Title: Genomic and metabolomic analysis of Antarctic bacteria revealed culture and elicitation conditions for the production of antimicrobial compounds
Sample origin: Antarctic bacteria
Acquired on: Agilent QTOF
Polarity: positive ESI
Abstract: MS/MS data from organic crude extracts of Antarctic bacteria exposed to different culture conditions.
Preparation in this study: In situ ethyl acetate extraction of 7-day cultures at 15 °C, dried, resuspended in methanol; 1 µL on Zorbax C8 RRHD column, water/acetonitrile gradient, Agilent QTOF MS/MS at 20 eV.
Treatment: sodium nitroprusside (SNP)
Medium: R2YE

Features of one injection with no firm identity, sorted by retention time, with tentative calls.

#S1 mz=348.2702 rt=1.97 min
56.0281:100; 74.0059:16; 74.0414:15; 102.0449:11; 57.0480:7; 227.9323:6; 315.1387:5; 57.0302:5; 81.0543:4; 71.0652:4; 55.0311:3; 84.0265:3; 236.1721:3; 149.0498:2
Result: Best ion formula, uncertain: C18H38NO5+. Another ion of the same compound would help confirm this. Some main peaks are unassigned, so the spectrum may be mixed.

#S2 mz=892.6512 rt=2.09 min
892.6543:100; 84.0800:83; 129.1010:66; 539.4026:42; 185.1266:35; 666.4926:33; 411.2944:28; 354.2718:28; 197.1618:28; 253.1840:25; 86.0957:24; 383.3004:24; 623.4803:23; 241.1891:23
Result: Fragments with one fitting formula: 86.0957 C5H12N+, 84.0800 C5H10N+.

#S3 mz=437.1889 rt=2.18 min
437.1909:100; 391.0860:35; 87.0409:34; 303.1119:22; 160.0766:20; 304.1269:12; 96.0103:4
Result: Best ion formula, uncertain: C24H30NaO6+. Another ion of the same compound would help confirm this.

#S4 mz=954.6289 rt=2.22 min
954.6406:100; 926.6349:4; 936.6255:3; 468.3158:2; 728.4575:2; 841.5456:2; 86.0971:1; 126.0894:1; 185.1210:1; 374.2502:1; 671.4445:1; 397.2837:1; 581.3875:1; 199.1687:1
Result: Losses from the precursor: H2O to 936.6255, CO to 926.6349. Fragments with one fitting formula: 86.0971 C5H12N+.

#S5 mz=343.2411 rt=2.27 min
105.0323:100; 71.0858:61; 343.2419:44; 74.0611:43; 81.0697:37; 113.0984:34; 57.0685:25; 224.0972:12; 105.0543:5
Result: Best ion formula, uncertain: C17H36NaO5+. Another ion of the same compound would help confirm this.

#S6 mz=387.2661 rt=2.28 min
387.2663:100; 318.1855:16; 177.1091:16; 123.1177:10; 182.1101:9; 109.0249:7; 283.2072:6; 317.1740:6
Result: Ion formula C19H40NaO6+; adduct and structure open. Another ion of the same compound would help confirm this.

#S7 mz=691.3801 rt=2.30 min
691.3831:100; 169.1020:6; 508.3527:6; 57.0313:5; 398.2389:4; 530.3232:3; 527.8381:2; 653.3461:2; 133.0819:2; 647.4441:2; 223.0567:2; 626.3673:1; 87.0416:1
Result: Best ion formula, uncertain: C32H60NaO14+. This scan alone may not settle the call.

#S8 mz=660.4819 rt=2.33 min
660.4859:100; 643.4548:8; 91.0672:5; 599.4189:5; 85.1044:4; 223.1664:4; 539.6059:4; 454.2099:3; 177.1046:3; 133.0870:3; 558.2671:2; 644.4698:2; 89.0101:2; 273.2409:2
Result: Losses from the precursor: NH3 to 643.4548. Best ion formula, uncertain: C32H70NO12+. This scan alone may not settle the call.
